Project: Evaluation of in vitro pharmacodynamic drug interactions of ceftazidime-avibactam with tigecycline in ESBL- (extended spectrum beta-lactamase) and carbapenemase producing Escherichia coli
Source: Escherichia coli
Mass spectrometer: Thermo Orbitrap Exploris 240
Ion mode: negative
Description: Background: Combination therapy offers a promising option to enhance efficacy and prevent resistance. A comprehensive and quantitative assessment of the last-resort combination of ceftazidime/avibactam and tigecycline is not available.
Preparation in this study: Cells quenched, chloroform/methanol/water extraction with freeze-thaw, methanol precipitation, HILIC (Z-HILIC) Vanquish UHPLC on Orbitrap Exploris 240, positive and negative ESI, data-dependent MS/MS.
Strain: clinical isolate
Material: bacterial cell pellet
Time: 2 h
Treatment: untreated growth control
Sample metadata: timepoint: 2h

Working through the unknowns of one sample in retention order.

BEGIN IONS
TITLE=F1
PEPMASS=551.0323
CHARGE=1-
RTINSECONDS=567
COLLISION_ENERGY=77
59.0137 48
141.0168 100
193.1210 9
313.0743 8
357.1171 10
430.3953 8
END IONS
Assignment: Likely salt cluster ion: C14H21O14Na6-. A better scan would help confirm this. Estimated probability 0.92.

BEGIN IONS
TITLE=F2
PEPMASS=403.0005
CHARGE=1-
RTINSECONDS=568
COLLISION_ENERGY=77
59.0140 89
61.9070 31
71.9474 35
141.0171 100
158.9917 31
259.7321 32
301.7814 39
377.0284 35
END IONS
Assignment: Likely salt cluster ion: C10H15O10Na3K-. A better scan would help confirm this. Estimated probability 0.94.

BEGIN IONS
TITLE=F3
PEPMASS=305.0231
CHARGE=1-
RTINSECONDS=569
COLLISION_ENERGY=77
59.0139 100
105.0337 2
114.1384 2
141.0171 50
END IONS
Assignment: Likely salt cluster ion: C8H12O8Na3-. A better scan would help confirm this. Estimated probability 0.95.

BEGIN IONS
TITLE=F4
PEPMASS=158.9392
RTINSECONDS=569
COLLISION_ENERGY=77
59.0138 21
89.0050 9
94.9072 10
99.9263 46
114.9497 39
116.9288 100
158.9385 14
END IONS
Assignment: Likely inorganic or metal-containing ion. Estimated probability 0.80.

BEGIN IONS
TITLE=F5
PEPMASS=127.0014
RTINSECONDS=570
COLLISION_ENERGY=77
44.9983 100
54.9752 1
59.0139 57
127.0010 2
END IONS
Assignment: Likely salt cluster ion: C3H4O4Na-. Estimated probability 0.97.

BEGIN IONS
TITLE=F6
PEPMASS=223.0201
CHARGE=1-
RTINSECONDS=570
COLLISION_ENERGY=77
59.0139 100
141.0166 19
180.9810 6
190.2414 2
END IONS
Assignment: Likely salt cluster ion: C6H9O6Na2-. Estimated probability 0.97.

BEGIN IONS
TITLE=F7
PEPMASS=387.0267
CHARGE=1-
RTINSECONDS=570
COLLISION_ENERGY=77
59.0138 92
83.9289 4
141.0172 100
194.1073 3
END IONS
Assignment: Likely salt cluster ion: C10H15O10Na4-. Estimated probability 0.87.

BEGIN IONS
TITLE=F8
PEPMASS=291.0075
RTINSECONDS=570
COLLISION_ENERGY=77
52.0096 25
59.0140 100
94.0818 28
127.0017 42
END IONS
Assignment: Ion formula C7H14Cl2N2O4P-; adduct and structure open. A better scan would help confirm this.

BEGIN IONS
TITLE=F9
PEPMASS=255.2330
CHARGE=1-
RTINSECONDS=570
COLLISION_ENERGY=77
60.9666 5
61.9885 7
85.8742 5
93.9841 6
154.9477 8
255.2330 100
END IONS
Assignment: Ion formula C16H31O2-; adduct and structure open.

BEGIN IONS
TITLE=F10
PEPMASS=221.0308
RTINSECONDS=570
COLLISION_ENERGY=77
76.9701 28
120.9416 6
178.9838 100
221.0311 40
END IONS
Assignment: Likely inorganic or metal-containing ion. Estimated probability 0.80.

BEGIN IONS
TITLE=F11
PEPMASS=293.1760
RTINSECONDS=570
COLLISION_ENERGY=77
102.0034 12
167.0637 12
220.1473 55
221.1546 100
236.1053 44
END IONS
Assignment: Tentative formulas, best first: C17H25O4- 0.87. Top candidate: [M+CH3COO]- of C15H22O2.

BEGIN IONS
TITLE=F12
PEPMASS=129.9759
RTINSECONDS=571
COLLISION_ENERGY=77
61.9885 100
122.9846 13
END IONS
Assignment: Likely salt cluster ion: CHNO5Na-. A better scan would help confirm this. Estimated probability 0.95.

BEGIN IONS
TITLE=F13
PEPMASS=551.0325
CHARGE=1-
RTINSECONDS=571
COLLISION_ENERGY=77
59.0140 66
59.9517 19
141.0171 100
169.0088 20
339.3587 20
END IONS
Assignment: Likely salt cluster ion: C14H21O14Na6-. A better scan would help confirm this. Estimated probability 0.92.

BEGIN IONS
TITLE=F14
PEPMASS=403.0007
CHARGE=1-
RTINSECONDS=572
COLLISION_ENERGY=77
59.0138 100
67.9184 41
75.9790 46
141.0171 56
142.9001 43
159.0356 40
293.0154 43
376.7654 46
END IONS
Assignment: Likely salt cluster ion: C10H15O10Na3K-. A better scan would help confirm this. Estimated probability 0.94.

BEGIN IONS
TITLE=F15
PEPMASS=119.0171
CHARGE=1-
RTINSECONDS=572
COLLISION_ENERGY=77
59.9672 10
60.9752 15 CHOS- (C3H6O lost)
76.9701 68 CHO2S- (C3H6 lost)
101.0068 6 C4H5OS- (H2O lost)
119.0170 100 C4H7O2S- (precursor)
END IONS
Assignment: Best ion formula, uncertain: C4H7O2S-. Estimated probability 0.51.
